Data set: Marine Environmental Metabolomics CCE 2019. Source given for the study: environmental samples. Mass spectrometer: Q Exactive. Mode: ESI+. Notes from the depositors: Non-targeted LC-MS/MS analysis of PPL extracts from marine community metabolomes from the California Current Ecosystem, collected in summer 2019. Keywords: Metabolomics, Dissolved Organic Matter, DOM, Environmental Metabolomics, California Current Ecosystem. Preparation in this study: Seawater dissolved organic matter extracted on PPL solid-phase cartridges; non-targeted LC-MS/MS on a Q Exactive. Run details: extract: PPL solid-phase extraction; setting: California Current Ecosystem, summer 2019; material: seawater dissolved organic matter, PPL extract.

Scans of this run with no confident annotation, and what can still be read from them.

{"title": "S1", "precursorMz": 311.1852, "chargeState": "1+", "rtSeconds": 558, "mzs": [107.0860, 111.0445, 119.0859, 121.1015, 133.1013, 145.1012, 149.0965, 153.0542, 159.1180, 181.0501, 181.1225, 191.1068, 209.1172, 227.1064, 233.1540, 237.1118, 255.1226, 293.1742], "intensities": [3, 4, 4, 4, 3, 4, 4, 10, 4, 4, 4, 8, 100, 10, 4, 74, 12, 7], "assignment": ["", "C6H7O2+", "", "", "", "", "", "C8H9O3+ (loss of C9H18O2)", "", "C9H9O4+ (loss of C8H18O)", "C11H17O2+ (loss of C6H10O3)", "C12H15O2+ (loss of C5H12O3)", "C12H17O3+ (loss of C5H10O2)", "", "", "", "C13H19O5+ (loss of C4H8)", ""]}
Interpretation: Ion C17H27O5+, likely [M+H]+ of C17H26O5; structure open.

{"title": "S2", "precursorMz": 333.1695, "chargeState": "1+", "rtSeconds": 558, "mzs": [98.9846, 157.1014, 159.1169, 171.1170, 176.9894, 185.1325, 213.1274, 227.1429, 241.1225, 255.1378, 259.1335, 273.1492, 273.1836, 287.1646, 301.1440, 315.1592, 315.1959, 333.1693], "intensities": [100, 13, 12, 15, 15, 16, 19, 15, 19, 20, 12, 17, 12, 13, 15, 15, 20, 49], "assignment": ["", "C12H13+ (loss of C7H12O5)", "C12H15+ (loss of C7H10O5)", "C13H15+ (loss of C6H10O5)", "", "C14H17+ (loss of C5H8O5)", "C15H17O+ (loss of C4H8O4)", "C16H19O+ (loss of C3H6O4)", "C16H17O2+ (loss of C3H8O3)", "C17H19O2+ (loss of C2H6O3)", "C16H19O3+ (loss of C3H6O2)", "C17H21O3+ (loss of C2H4O2)", "", "C18H23O3+ (loss of CH2O2)", "C18H21O4+ (loss of CH4O)", "C19H23O4+ (loss of H2O)", "", "precursor"]}
Interpretation: Ion formula C19H25O5+; adduct and structure open.

{"title": "S3", "precursorMz": 394.2221, "chargeState": "1+", "rtSeconds": 560, "mzs": [119.0859, 123.0809, 167.1066, 211.1322, 243.1382, 257.1548, 271.1694, 285.1483, 299.1643, 313.1804, 317.1751, 327.1591, 331.1904, 341.1752, 345.1696, 359.1856, 377.1958, 377.2344], "intensities": [29, 22, 32, 100, 21, 24, 35, 27, 60, 22, 37, 34, 48, 21, 63, 64, 66, 26], "assignment": ["C9H11+", "C8H11O+", "C10H15O2+", "", "C16H19O2+ (loss of C5H13NO4)", "C17H21O2+ (loss of C4H11NO4)", "C18H23O2+ (loss of C3H9NO4)", "", "C19H23O3+ (loss of C2H9NO3)", "C20H25O3+ (loss of CH7NO3)", "C19H25O4+ (loss of C2H7NO2)", "C20H23O4+ (loss of CH9NO2)", "C20H27O4+ (loss of CH5NO2)", "C21H25O4+ (loss of 2 H2O + NH3)", "C20H25O5+ (loss of CH7NO)", "C21H27O5+ (loss of H2O + NH3)", "C21H29O6+ (loss of NH3)", ""]}
Interpretation: Ion C21H32NO6+, likely [M+NH4]+ of C21H28O6; structure open.

{"title": "S4", "precursorMz": 433.2218, "chargeState": "1+", "rtSeconds": 561, "mzs": [93.0706, 107.0860, 119.0861, 121.1017, 133.1015, 135.0807, 145.1014, 149.0963, 157.1018, 159.1171, 161.0965, 225.1284, 295.1691, 341.1765, 355.1913, 383.1866, 401.1530, 415.2124], "intensities": [69, 73, 69, 66, 80, 79, 78, 67, 75, 76, 71, 68, 100, 72, 97, 84, 94, 67], "assignment": ["C7H9+", "C8H11+", "C9H11+", "C9H13+", "C10H13+", "C9H11O+", "C11H13+", "C10H13O+", "C12H13+", "C12H15+", "C11H13O+", "C16H17O+", "C20H23O2+ (loss of C4H10O5)", "C21H25O4+ (loss of C3H8O3)", "C22H27O4+ (loss of C2H6O3)", "C23H27O5+ (loss of CH6O2)", "", "C24H31O6+ (loss of H2O)"]}
Interpretation: Ion C24H33O7+, likely [M+H]+ of C24H32O7; structure open.

{"title": "S5", "precursorMz": 352.1754, "chargeState": "1+", "rtSeconds": 569, "mzs": [83.0498, 107.0859, 133.0650, 143.0705, 151.0757, 161.0599, 171.1173, 193.0861, 257.1529, 271.1695, 275.1642, 289.1800, 303.1589, 317.1371, 317.1746, 317.2115, 335.1475, 335.1852], "intensities": [57, 13, 15, 28, 19, 31, 16, 100, 18, 11, 17, 21, 20, 15, 24, 18, 16, 24], "assignment": ["C5H7O+", "C8H11+", "C9H9O+", "C7H11O3+", "C9H11O2+", "C10H9O2+ (loss of C8H17NO4)", "C13H15+ (loss of C5H11NO6)", "C11H13O3+ (loss of C7H13NO3)", "", "", "C17H23O3+ (loss of CH3NO3)", "", "", "", "", "", "", ""]}
Interpretation: Ion C18H26NO6+, likely [M+NH4]+ of C18H22O6; structure open.

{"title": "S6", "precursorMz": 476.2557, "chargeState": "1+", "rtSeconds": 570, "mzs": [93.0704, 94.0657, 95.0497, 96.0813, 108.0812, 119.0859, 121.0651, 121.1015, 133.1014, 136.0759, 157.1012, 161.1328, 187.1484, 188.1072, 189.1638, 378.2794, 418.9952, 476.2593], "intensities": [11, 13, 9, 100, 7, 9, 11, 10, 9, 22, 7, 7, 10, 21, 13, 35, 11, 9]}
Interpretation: Precursor loses H3PO4 to 378.2794. By mass alone: 161.1328 C12H17+, 157.1012 C12H13+, 136.0759 C8H10NO+, 133.1014 C10H13+, 121.1015 C9H13+, 121.0651 C8H9O+, 119.0859 C9H11+, 108.0812 C7H10N+, 96.0813 C6H10N+, 95.0497 C6H7O+, 94.0657 C6H8N+, 93.0704 C7H9+. Ranked ion formulas (unconfirmed): C26H39NO5P+ (score 0.23, explains 96%). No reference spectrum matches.

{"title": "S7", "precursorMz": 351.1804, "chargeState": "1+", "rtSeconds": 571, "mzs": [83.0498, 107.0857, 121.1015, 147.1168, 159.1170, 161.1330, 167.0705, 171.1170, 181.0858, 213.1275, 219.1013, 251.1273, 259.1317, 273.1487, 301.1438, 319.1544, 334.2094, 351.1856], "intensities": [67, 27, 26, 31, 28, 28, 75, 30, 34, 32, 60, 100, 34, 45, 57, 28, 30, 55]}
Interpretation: Precursor loses CH4O to 319.1544, C6H12O6 to 171.1170. By mass alone: 171.1170 C13H15+, 161.1330 C12H17+, 159.1170 C12H15+, 147.1168 C11H15+, 121.1015 C9H13+, 107.0857 C8H11+, 83.0498 C5H7O+. Formula: undetermined. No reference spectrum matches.

{"title": "S8", "precursorMz": 403.2115, "chargeState": "1+", "rtSeconds": 572, "mzs": [107.0857, 119.0859, 121.1017, 129.0184, 133.1014, 145.1013, 157.1014, 171.1171, 237.1277, 307.1689, 311.1644, 325.1798, 343.1908, 353.1745, 357.2058, 371.1873, 385.1998, 403.2115], "intensities": [29, 27, 26, 31, 24, 30, 25, 26, 24, 25, 25, 36, 26, 24, 36, 34, 39, 100], "assignment": ["C8H11+", "C9H11+", "C9H13+", "C5H5O4+", "C10H13+", "C11H13+", "C12H13+", "C13H15+", "C17H17O+ (loss of C6H14O5)", "", "C20H23O3+ (loss of C3H8O3)", "C21H25O3+ (loss of C2H6O3)", "C21H27O4+ (loss of C2H4O2)", "", "C22H29O4+ (loss of CH2O2)", "C22H27O5+ (loss of CH4O)", "", "precursor"]}
Interpretation: Ion formula C23H31O6+; adduct and structure open.

{"title": "S9", "precursorMz": 299.1644, "chargeState": "1+", "rtSeconds": 573, "mzs": [95.0497, 105.0705, 119.0860, 137.0598, 157.1015, 159.0207, 189.1274, 197.1330, 211.0752, 211.1479, 217.1222, 229.0995, 239.0700, 239.1059, 239.1434, 253.1581, 281.1542, 299.1651], "intensities": [14, 13, 12, 37, 16, 72, 13, 16, 12, 14, 12, 15, 43, 14, 22, 16, 20, 100], "assignment": ["C6H7O+", "C8H9+ (loss of C11H14O3)", "C9H11+ (loss of C10H12O3)", "C8H9O2+ (loss of C11H14O)", "C12H13+ (loss of C7H10O3)", "", "C13H17O+ (loss of C6H6O2)", "C15H17+ (loss of C4H6O3)", "C14H11O2+ (loss of C5H12O)", "C16H19+ (loss of C3H4O3)", "C14H17O2+ (loss of C5H6O)", "", "", "", "C17H19O+ (loss of C2H4O2)", "", "C19H21O2+ (loss of H2O)", "precursor"]}
Interpretation: Ion formula C19H23O3+; adduct and structure open.

{"title": "S10", "precursorMz": 387.1932, "chargeState": "1+", "rtSeconds": 574, "mzs": [81.0705, 83.0499, 107.0859, 145.1014, 157.1014, 171.1170, 175.0155, 225.1283, 267.1384, 281.1536, 309.1486, 309.1850, 327.1595, 331.1303, 341.2118, 355.1531, 355.1915, 369.2078], "intensities": [14, 20, 13, 15, 15, 17, 56, 14, 15, 18, 18, 17, 18, 100, 15, 14, 14, 26], "assignment": ["C6H9+", "C5H7O+", "C8H11+", "C11H13+", "C12H13+", "C13H15+", "", "C16H17O+ (loss of C5H10N2O4)", "C18H19O2+ (loss of C3H8N2O3)", "C19H21O2+ (loss of C2H6N2O3)", "C20H21O3+ (loss of CH6N2O2)", "", "C20H23O4+ (loss of CH4N2O)", "C17H19N2O5+ (loss of C4H8)", "", "", "", ""]}
Interpretation: Best ion formula, uncertain: C21H27N2O5+. A better scan would help confirm this.

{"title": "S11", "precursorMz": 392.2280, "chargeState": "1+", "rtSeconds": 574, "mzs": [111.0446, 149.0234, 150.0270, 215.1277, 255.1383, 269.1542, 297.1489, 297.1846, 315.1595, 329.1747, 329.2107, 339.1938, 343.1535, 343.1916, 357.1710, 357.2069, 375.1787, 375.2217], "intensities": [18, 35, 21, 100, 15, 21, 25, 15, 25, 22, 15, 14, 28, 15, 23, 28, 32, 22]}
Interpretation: Ion C18H34NO8+, likely [M+NH4]+ of C18H30O8; structure open. Some main peaks are unassigned, so the spectrum may be mixed.

{"title": "S12", "precursorMz": 408.2383, "chargeState": "1+", "rtSeconds": 575, "mzs": [211.1116, 225.1274, 271.1351, 285.1853, 295.1702, 299.1647, 313.1808, 327.1960, 331.1536, 331.1912, 341.1755, 345.2072, 355.1917, 359.1479, 359.1865, 373.2017, 391.1730, 391.2141], "intensities": [24, 25, 26, 30, 26, 25, 49, 26, 28, 32, 33, 43, 24, 32, 52, 75, 24, 100], "assignment": ["C15H15O+ (loss of C7H19NO5)", "", "", "C19H25O2+ (loss of C3H9NO4)", "C20H23O2+ (loss of C2H11NO4)", "C19H23O3+ (loss of C3H11NO3)", "C20H25O3+ (loss of C2H9NO3)", "C21H27O3+ (loss of CH7NO3)", "", "C20H27O4+ (loss of C2H7NO2)", "C21H25O4+ (loss of CH9NO2)", "C21H29O4+ (loss of CH5NO2)", "C22H27O4+ (loss of 2 H2O + NH3)", "", "C21H27O5+ (loss of CH7NO)", "C22H29O5+ (loss of H2O + NH3)", "", "C22H31O6+ (loss of NH3)"]}
Interpretation: [M+NH4]+ of C22H30O6; a weak lead is COc1c(C(C)C)c(O)c(O)c2c1C(OC)C1OC(=O)C23CCCC(C)(C)C13 or something close to it.

{"title": "S13", "precursorMz": 393.3089, "chargeState": "1+", "rtSeconds": 578, "mzs": [109.0653, 126.0528, 159.1175, 171.1170, 213.1286, 241.1223, 255.1385, 268.2636, 273.1492, 290.2460, 297.1497, 301.1436, 315.1591, 315.1959, 333.1699, 335.3033, 343.1912, 393.3083], "intensities": [19, 44, 19, 22, 24, 24, 19, 21, 20, 32, 19, 22, 23, 20, 26, 50, 19, 100], "assignment": ["C7H9O+", "C4H9NNaO2+", "C12H15+", "C13H15+", "", "", "", "C17H34NO+ (loss of C4H8NNaO2)", "", "C17H33NNaO+ (loss of C4H9NO2)", "", "", "", "", "", "C19H40N2NaO+ (loss of C2H2O2)", "", "precursor"]}
Interpretation: [M+Na]+ of C21H42N2O3; a weak lead is Myristamidopropyl betaine, CCCCCCCCCCCCCC(=O)NCCC[N+](C)(C)CC(=O)[O-] or something close to it. A better scan would help confirm this.
Structure candidates for C21H42N2O3 [M+Na]+, most likely first: 62% Myristamidopropyl betaine, CCCCCCCCCCCCCC(=O)NCCC[N+](C)(C)CC(=O)[O-]; 38% not listed

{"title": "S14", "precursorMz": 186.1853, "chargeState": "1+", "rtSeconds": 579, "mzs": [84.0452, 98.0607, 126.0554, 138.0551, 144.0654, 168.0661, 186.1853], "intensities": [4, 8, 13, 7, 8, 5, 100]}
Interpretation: Best ion formula, uncertain: C11H24NO+. A better scan would help confirm this.

{"title": "S15", "precursorMz": 311.1854, "chargeState": "1+", "rtSeconds": 584, "mzs": [97.0652, 107.0859, 119.0860, 121.1015, 145.1015, 159.1168, 173.0964, 187.1119, 191.1071, 199.0600, 209.1173, 223.1121, 237.1123, 237.1289, 251.1442, 255.1237, 265.1801, 279.1379], "intensities": [19, 20, 20, 37, 23, 20, 26, 26, 41, 48, 100, 21, 50, 38, 40, 25, 57, 19], "assignment": ["C6H9O+", "C8H11+", "C9H11+ (loss of C8H16O5)", "C9H13+ (loss of C8H14O5)", "C11H13+ (loss of C6H14O5)", "C12H15+ (loss of C5H12O5)", "", "", "C12H15O2+ (loss of C5H12O3)", "C9H11O5+ (loss of C8H16)", "C12H17O3+ (loss of C5H10O2)", "C16H15O+ (loss of CH12O4)", "C13H17O4+ (loss of C4H10O)", "", "", "C13H19O5+ (loss of C4H8)", "C16H25O3+ (loss of CH2O2)", ""]}
Interpretation: Ion C17H27O5+, likely [M+H]+ of C17H26O5; structure open.
Structure candidates for C17H26O5 [M+H]+, most likely first: 12% Botrydial, CC(=O)OC1CC(C)C(C=O)C2(O)C1C(C)(C)CC2(C)C=O; 4% diethyl 5-hydroxy-7-methyladamantane-1,3-dicarboxylate, CCOC(=O)C12CC3(C)CC(O)(C1)CC(C(=O)OCC)(C3)C2; 84% not listed
